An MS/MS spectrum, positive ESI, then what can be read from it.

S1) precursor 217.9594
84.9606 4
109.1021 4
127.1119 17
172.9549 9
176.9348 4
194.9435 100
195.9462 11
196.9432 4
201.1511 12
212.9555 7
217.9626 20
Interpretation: Likely inorganic or metal-containing ion. tR 527 s.

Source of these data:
Listed for the study as a whole: Homo sapiens, environmental samples
Acquired on: Orbitrap (Q-Exactive)
Preparation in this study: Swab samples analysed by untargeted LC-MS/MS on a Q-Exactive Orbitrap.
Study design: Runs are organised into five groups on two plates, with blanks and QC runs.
Sample: material: swab
Repository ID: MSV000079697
